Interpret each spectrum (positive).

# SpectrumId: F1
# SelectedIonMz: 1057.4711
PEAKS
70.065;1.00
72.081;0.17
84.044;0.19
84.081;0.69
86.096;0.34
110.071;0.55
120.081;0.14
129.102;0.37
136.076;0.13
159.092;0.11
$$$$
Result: Fragments with one fitting formula: 159.092 C10H11N2+, 136.076 C8H10NO+, 110.071 C5H8N3+, 86.096 C5H12N+, 84.081 C5H10N+, 84.044 C4H6NO+, 72.081 C4H10N+, 70.065 C4H8N+. Commonly read as 110.071 (histidine immonium), 86.096 (leucine or isoleucine immonium), 84.081 (lysine or pipecolate immonium), though other structures fit. RT = 289 s

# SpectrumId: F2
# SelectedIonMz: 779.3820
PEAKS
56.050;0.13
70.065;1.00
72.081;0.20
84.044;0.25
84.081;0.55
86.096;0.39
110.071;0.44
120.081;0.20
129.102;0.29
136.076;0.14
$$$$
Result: Fragments with one fitting formula: 136.076 C8H10NO+, 110.071 C5H8N3+, 86.096 C5H12N+, 84.081 C5H10N+, 84.044 C4H6NO+, 72.081 C4H10N+, 70.065 C4H8N+, 56.050 C3H6N+. Commonly read as 110.071 (histidine immonium), 86.096 (leucine or isoleucine immonium), 84.081 (lysine or pipecolate immonium), though other structures fit. RT = 289 s

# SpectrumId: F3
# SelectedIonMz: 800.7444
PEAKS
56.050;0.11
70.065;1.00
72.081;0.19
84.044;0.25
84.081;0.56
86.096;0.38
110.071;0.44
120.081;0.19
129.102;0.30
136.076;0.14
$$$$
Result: Fragments with one fitting formula: 136.076 C8H10NO+, 110.071 C5H8N3+, 86.096 C5H12N+, 84.081 C5H10N+, 84.044 C4H6NO+, 72.081 C4H10N+, 70.065 C4H8N+, 56.050 C3H6N+. Commonly read as 110.071 (histidine immonium), 86.096 (leucine or isoleucine immonium), 84.081 (lysine or pipecolate immonium), though other structures fit. RT = 289 s

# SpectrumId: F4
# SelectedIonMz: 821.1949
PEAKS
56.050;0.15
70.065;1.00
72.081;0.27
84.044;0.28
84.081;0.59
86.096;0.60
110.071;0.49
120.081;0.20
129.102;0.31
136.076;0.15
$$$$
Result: Fragments with one fitting formula: 136.076 C8H10NO+, 110.071 C5H8N3+, 86.096 C5H12N+, 84.081 C5H10N+, 84.044 C4H6NO+, 72.081 C4H10N+, 70.065 C4H8N+, 56.050 C3H6N+. Commonly read as 110.071 (histidine immonium), 86.096 (leucine or isoleucine immonium), 84.081 (lysine or pipecolate immonium), though other structures fit. RT = 289 s

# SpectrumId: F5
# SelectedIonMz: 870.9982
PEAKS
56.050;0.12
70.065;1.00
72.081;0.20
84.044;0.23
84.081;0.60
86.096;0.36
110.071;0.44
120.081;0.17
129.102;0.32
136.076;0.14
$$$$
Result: Fragments with one fitting formula: 136.076 C8H10NO+, 110.071 C5H8N3+, 86.096 C5H12N+, 84.081 C5H10N+, 84.044 C4H6NO+, 72.081 C4H10N+, 70.065 C4H8N+, 56.050 C3H6N+. Commonly read as 110.071 (histidine immonium), 86.096 (leucine or isoleucine immonium), 84.081 (lysine or pipecolate immonium), though other structures fit. RT = 289 s

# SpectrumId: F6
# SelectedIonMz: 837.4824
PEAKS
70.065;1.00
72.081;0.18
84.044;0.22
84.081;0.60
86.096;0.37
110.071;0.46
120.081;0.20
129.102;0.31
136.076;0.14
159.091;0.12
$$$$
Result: Fragments with one fitting formula: 159.091 C10H11N2+, 136.076 C8H10NO+, 110.071 C5H8N3+, 86.096 C5H12N+, 84.081 C5H10N+, 84.044 C4H6NO+, 72.081 C4H10N+, 70.065 C4H8N+. Commonly read as 110.071 (histidine immonium), 86.096 (leucine or isoleucine immonium), 84.081 (lysine or pipecolate immonium), though other structures fit. RT = 290 s

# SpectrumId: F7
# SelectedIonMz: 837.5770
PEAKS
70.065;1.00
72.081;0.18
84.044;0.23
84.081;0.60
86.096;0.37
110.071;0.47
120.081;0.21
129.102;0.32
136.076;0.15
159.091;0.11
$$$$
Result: Fragments with one fitting formula: 159.091 C10H11N2+, 136.076 C8H10NO+, 110.071 C5H8N3+, 86.096 C5H12N+, 84.081 C5H10N+, 84.044 C4H6NO+, 72.081 C4H10N+, 70.065 C4H8N+. Commonly read as 136.076 (tyrosine immonium), 110.071 (histidine immonium), 86.096 (leucine or isoleucine immonium), though other structures fit. RT = 290 s

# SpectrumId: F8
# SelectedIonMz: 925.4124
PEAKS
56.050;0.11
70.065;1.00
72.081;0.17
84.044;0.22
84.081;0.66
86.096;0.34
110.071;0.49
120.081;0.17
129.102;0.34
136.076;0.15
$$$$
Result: Fragments with one fitting formula: 136.076 C8H10NO+, 110.071 C5H8N3+, 86.096 C5H12N+, 84.081 C5H10N+, 84.044 C4H6NO+, 72.081 C4H10N+, 70.065 C4H8N+, 56.050 C3H6N+. Commonly read as 110.071 (histidine immonium), 86.096 (leucine or isoleucine immonium), 84.081 (lysine or pipecolate immonium), though other structures fit. RT = 290 s

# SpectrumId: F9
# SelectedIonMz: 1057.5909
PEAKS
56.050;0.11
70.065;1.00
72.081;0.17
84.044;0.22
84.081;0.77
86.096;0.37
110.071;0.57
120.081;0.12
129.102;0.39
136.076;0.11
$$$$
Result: Fragments with one fitting formula: 136.076 C8H10NO+, 110.071 C5H8N3+, 86.096 C5H12N+, 84.081 C5H10N+, 84.044 C4H6NO+, 72.081 C4H10N+, 70.065 C4H8N+, 56.050 C3H6N+. Commonly read as 110.071 (histidine immonium), 86.096 (leucine or isoleucine immonium), 84.081 (lysine or pipecolate immonium), though other structures fit. RT = 290 s

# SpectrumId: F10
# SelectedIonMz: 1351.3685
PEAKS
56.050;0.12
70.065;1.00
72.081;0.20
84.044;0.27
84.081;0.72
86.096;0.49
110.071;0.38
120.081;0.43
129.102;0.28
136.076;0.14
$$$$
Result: Fragments with one fitting formula: 136.076 C8H10NO+, 110.071 C5H8N3+, 86.096 C5H12N+, 84.081 C5H10N+, 84.044 C4H6NO+, 72.081 C4H10N+, 70.065 C4H8N+, 56.050 C3H6N+. Commonly read as 110.071 (histidine immonium), 86.096 (leucine or isoleucine immonium), 84.081 (lysine or pipecolate immonium), though other structures fit. RT = 290 s

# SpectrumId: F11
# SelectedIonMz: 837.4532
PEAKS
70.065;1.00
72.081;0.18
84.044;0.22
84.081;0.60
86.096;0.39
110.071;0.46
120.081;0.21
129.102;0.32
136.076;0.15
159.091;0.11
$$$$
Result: Fragments with one fitting formula: 159.091 C10H11N2+, 136.076 C8H10NO+, 110.071 C5H8N3+, 86.096 C5H12N+, 84.081 C5H10N+, 84.044 C4H6NO+, 72.081 C4H10N+, 70.065 C4H8N+. Commonly read as 110.071 (histidine immonium), 86.096 (leucine or isoleucine immonium), 84.081 (lysine or pipecolate immonium), though other structures fit. RT = 290 s

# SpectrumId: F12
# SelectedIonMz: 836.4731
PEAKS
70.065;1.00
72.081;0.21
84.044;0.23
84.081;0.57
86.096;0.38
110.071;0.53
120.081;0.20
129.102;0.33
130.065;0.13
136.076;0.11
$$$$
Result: Fragments with one fitting formula: 136.076 C8H10NO+, 130.065 C9H8N+, 110.071 C5H8N3+, 86.096 C5H12N+, 84.081 C5H10N+, 84.044 C4H6NO+, 72.081 C4H10N+, 70.065 C4H8N+. Commonly read as 110.071 (histidine immonium), 86.096 (leucine or isoleucine immonium), 84.081 (lysine or pipecolate immonium), though other structures fit. RT = 291 s

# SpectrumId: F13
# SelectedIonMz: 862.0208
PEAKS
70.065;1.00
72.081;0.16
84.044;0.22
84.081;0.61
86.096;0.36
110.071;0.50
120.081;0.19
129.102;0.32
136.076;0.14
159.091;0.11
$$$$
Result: Fragments with one fitting formula: 159.091 C10H11N2+, 136.076 C8H10NO+, 110.071 C5H8N3+, 86.096 C5H12N+, 84.081 C5H10N+, 84.044 C4H6NO+, 72.081 C4H10N+, 70.065 C4H8N+. Commonly read as 110.071 (histidine immonium), 86.096 (leucine or isoleucine immonium), 84.081 (lysine or pipecolate immonium), though other structures fit. RT = 291 s

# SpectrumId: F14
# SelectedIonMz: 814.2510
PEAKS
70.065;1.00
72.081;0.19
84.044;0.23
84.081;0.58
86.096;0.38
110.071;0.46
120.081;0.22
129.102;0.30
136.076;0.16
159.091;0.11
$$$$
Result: Fragments with one fitting formula: 159.091 C10H11N2+, 136.076 C8H10NO+, 110.071 C5H8N3+, 86.096 C5H12N+, 84.081 C5H10N+, 84.044 C4H6NO+, 72.081 C4H10N+, 70.065 C4H8N+. Commonly read as 136.076 (tyrosine immonium), 110.071 (histidine immonium), 86.096 (leucine or isoleucine immonium), though other structures fit. RT = 291 s

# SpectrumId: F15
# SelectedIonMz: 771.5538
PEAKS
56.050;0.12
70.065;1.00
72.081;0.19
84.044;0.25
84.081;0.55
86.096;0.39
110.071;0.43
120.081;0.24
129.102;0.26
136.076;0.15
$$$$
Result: Fragments with one fitting formula: 136.076 C8H10NO+, 110.071 C5H8N3+, 86.096 C5H12N+, 84.081 C5H10N+, 84.044 C4H6NO+, 72.081 C4H10N+, 70.065 C4H8N+, 56.050 C3H6N+. Commonly read as 136.076 (tyrosine immonium), 110.071 (histidine immonium), 86.096 (leucine or isoleucine immonium), though other structures fit. RT = 291 s

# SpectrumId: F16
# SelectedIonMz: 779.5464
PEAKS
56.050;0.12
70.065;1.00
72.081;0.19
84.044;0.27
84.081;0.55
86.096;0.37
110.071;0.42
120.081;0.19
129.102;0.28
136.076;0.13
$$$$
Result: Fragments with one fitting formula: 136.076 C8H10NO+, 110.071 C5H8N3+, 86.096 C5H12N+, 84.081 C5H10N+, 84.044 C4H6NO+, 72.081 C4H10N+, 70.065 C4H8N+, 56.050 C3H6N+. Commonly read as 110.071 (histidine immonium), 86.096 (leucine or isoleucine immonium), 84.081 (lysine or pipecolate immonium), though other structures fit. RT = 291 s

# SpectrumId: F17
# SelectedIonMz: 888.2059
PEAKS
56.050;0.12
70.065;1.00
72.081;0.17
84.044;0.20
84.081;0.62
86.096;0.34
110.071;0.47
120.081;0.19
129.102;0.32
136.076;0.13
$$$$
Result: Fragments with one fitting formula: 136.076 C8H10NO+, 110.071 C5H8N3+, 86.096 C5H12N+, 84.081 C5H10N+, 84.044 C4H6NO+, 72.081 C4H10N+, 70.065 C4H8N+, 56.050 C3H6N+. Commonly read as 110.071 (histidine immonium), 86.096 (leucine or isoleucine immonium), 84.081 (lysine or pipecolate immonium), though other structures fit. RT = 292 s

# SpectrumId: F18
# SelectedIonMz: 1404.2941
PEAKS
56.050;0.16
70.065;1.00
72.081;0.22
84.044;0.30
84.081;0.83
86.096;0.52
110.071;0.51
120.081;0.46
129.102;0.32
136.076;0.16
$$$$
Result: Fragments with one fitting formula: 136.076 C8H10NO+, 110.071 C5H8N3+, 86.096 C5H12N+, 84.081 C5H10N+, 84.044 C4H6NO+, 72.081 C4H10N+, 70.065 C4H8N+, 56.050 C3H6N+. Commonly read as 136.076 (tyrosine immonium), 110.071 (histidine immonium), 86.096 (leucine or isoleucine immonium), though other structures fit. RT = 292 s

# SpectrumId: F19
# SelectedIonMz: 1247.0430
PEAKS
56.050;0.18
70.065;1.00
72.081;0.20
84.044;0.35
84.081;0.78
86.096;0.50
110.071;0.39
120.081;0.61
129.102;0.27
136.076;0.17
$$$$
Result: Fragments with one fitting formula: 136.076 C8H10NO+, 110.071 C5H8N3+, 86.096 C5H12N+, 84.081 C5H10N+, 84.044 C4H6NO+, 72.081 C4H10N+, 70.065 C4H8N+, 56.050 C3H6N+. Commonly read as 136.076 (tyrosine immonium), 110.071 (histidine immonium), 86.096 (leucine or isoleucine immonium), though other structures fit. RT = 293 s

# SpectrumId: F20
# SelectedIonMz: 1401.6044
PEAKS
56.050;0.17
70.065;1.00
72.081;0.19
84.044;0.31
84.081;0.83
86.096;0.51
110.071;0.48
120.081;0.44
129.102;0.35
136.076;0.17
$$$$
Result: Fragments with one fitting formula: 136.076 C8H10NO+, 110.071 C5H8N3+, 86.096 C5H12N+, 84.081 C5H10N+, 84.044 C4H6NO+, 72.081 C4H10N+, 70.065 C4H8N+, 56.050 C3H6N+. Commonly read as 136.076 (tyrosine immonium), 110.071 (histidine immonium), 86.096 (leucine or isoleucine immonium), though other structures fit. RT = 293 s

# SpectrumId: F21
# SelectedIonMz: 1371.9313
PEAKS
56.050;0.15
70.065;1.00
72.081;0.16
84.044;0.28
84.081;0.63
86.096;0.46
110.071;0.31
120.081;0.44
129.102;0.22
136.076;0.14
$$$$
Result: Fragments with one fitting formula: 136.076 C8H10NO+, 110.071 C5H8N3+, 86.096 C5H12N+, 84.081 C5H10N+, 84.044 C4H6NO+, 72.081 C4H10N+, 70.065 C4H8N+, 56.050 C3H6N+. Commonly read as 110.071 (histidine immonium), 86.096 (leucine or isoleucine immonium), 84.081 (lysine or pipecolate immonium), though other structures fit. RT = 295 s

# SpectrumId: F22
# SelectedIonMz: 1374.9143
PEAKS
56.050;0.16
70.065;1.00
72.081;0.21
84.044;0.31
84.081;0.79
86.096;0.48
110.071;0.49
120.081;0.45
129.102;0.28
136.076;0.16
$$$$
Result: Fragments with one fitting formula: 136.076 C8H10NO+, 110.071 C5H8N3+, 86.096 C5H12N+, 84.081 C5H10N+, 84.044 C4H6NO+, 72.081 C4H10N+, 70.065 C4H8N+, 56.050 C3H6N+. Commonly read as 136.076 (tyrosine immonium), 110.071 (histidine immonium), 86.096 (leucine or isoleucine immonium), though other structures fit. RT = 295 s

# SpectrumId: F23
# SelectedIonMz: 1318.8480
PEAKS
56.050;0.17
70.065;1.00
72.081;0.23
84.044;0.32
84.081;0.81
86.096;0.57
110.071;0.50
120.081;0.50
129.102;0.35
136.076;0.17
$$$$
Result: Fragments with one fitting formula: 136.076 C8H10NO+, 110.071 C5H8N3+, 86.096 C5H12N+, 84.081 C5H10N+, 84.044 C4H6NO+, 72.081 C4H10N+, 70.065 C4H8N+, 56.050 C3H6N+. Commonly read as 136.076 (tyrosine immonium), 110.071 (histidine immonium), 86.096 (leucine or isoleucine immonium), though other structures fit. RT = 296 s

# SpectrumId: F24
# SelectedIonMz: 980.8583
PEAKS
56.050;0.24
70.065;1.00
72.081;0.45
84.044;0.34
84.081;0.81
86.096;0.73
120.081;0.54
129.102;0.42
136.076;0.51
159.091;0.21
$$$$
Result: Fragments with one fitting formula: 159.091 C10H11N2+, 136.076 C8H10NO+, 86.096 C5H12N+, 84.081 C5H10N+, 84.044 C4H6NO+, 72.081 C4H10N+, 70.065 C4H8N+, 56.050 C3H6N+. Commonly read as 159.091 (tryptophan immonium), 136.076 (tyrosine immonium), 86.096 (leucine or isoleucine immonium), though other structures fit. RT = 296 s

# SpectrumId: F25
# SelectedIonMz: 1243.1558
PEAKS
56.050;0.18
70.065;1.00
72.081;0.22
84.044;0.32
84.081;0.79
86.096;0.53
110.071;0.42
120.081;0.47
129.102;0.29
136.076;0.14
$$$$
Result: Fragments with one fitting formula: 136.076 C8H10NO+, 110.071 C5H8N3+, 86.096 C5H12N+, 84.081 C5H10N+, 84.044 C4H6NO+, 72.081 C4H10N+, 70.065 C4H8N+, 56.050 C3H6N+. Commonly read as 110.071 (histidine immonium), 86.096 (leucine or isoleucine immonium), 84.081 (lysine or pipecolate immonium), though other structures fit. RT = 297 s

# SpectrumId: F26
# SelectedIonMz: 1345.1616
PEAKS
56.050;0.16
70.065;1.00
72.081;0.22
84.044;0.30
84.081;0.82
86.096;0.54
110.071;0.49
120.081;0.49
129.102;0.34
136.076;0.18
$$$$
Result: Fragments with one fitting formula: 136.076 C8H10NO+, 110.071 C5H8N3+, 86.096 C5H12N+, 84.081 C5H10N+, 84.044 C4H6NO+, 72.081 C4H10N+, 70.065 C4H8N+, 56.050 C3H6N+. Commonly read as 136.076 (tyrosine immonium), 110.071 (histidine immonium), 86.096 (leucine or isoleucine immonium), though other structures fit. RT = 297 s

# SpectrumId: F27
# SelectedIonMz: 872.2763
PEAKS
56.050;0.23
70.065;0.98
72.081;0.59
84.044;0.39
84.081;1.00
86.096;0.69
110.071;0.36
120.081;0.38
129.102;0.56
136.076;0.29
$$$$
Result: Fragments with one fitting formula: 136.076 C8H10NO+, 110.071 C5H8N3+, 86.096 C5H12N+, 84.081 C5H10N+, 84.044 C4H6NO+, 72.081 C4H10N+, 70.065 C4H8N+, 56.050 C3H6N+. Commonly read as 136.076 (tyrosine immonium), 110.071 (histidine immonium), 86.096 (leucine or isoleucine immonium), though other structures fit. RT = 298 s

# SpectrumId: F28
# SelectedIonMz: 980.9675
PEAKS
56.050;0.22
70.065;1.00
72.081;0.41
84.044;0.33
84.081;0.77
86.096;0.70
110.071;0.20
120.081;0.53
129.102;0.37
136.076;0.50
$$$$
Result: Fragments with one fitting formula: 136.076 C8H10NO+, 110.071 C5H8N3+, 86.096 C5H12N+, 84.081 C5H10N+, 84.044 C4H6NO+, 72.081 C4H10N+, 70.065 C4H8N+, 56.050 C3H6N+. Commonly read as 136.076 (tyrosine immonium), 110.071 (histidine immonium), 86.096 (leucine or isoleucine immonium), though other structures fit. RT = 298 s

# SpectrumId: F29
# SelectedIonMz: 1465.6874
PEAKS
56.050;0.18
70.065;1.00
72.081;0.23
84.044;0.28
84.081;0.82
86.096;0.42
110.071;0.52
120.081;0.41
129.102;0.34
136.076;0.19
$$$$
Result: Fragments with one fitting formula: 136.076 C8H10NO+, 110.071 C5H8N3+, 86.096 C5H12N+, 84.081 C5H10N+, 84.044 C4H6NO+, 72.081 C4H10N+, 70.065 C4H8N+, 56.050 C3H6N+. Commonly read as 136.076 (tyrosine immonium), 110.071 (histidine immonium), 86.096 (leucine or isoleucine immonium), though other structures fit. RT = 298 s

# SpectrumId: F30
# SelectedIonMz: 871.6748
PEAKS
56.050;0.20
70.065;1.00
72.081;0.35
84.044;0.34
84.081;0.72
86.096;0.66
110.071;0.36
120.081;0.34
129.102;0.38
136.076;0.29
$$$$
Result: Fragments with one fitting formula: 136.076 C8H10NO+, 110.071 C5H8N3+, 86.096 C5H12N+, 84.081 C5H10N+, 84.044 C4H6NO+, 72.081 C4H10N+, 70.065 C4H8N+, 56.050 C3H6N+. Commonly read as 136.076 (tyrosine immonium), 110.071 (histidine immonium), 86.096 (leucine or isoleucine immonium), though other structures fit. RT = 298 s

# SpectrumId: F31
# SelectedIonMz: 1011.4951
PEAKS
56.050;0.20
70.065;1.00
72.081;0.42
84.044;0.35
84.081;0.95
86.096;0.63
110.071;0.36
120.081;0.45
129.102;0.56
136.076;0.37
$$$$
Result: Fragments with one fitting formula: 136.076 C8H10NO+, 110.071 C5H8N3+, 86.096 C5H12N+, 84.081 C5H10N+, 84.044 C4H6NO+, 72.081 C4H10N+, 70.065 C4H8N+, 56.050 C3H6N+. Commonly read as 136.076 (tyrosine immonium), 110.071 (histidine immonium), 86.096 (leucine or isoleucine immonium), though other structures fit. RT = 298 s

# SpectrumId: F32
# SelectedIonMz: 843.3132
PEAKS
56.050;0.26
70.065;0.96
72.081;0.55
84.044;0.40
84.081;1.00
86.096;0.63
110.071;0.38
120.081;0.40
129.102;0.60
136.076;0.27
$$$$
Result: Fragments with one fitting formula: 136.076 C8H10NO+, 110.071 C5H8N3+, 86.096 C5H12N+, 84.081 C5H10N+, 84.044 C4H6NO+, 72.081 C4H10N+, 70.065 C4H8N+, 56.050 C3H6N+. Commonly read as 136.076 (tyrosine immonium), 110.071 (histidine immonium), 86.096 (leucine or isoleucine immonium), though other structures fit. RT = 299 s

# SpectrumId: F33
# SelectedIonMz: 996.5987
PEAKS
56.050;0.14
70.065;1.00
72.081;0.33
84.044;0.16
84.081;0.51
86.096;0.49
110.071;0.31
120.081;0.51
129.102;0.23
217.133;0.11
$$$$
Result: Fragments with one fitting formula: 110.071 C5H8N3+, 86.096 C5H12N+, 84.081 C5H10N+, 84.044 C4H6NO+, 72.081 C4H10N+, 70.065 C4H8N+, 56.050 C3H6N+. Commonly read as 110.071 (histidine immonium), 86.096 (leucine or isoleucine immonium), 84.081 (lysine or pipecolate immonium), though other structures fit. RT = 299 s

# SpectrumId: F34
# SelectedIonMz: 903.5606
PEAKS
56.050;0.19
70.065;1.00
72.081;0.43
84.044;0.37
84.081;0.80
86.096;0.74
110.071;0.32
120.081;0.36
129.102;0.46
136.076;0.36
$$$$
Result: Fragments with one fitting formula: 136.076 C8H10NO+, 110.071 C5H8N3+, 86.096 C5H12N+, 84.081 C5H10N+, 84.044 C4H6NO+, 72.081 C4H10N+, 70.065 C4H8N+, 56.050 C3H6N+. Commonly read as 136.076 (tyrosine immonium), 110.071 (histidine immonium), 86.096 (leucine or isoleucine immonium), though other structures fit. RT = 300 s

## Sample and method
Organism or sample type: Mus musculus
Instrument: Q Exactive
Material: liver
Extract: 70% methanol
Data set: BAAT knockout mouse metabolome
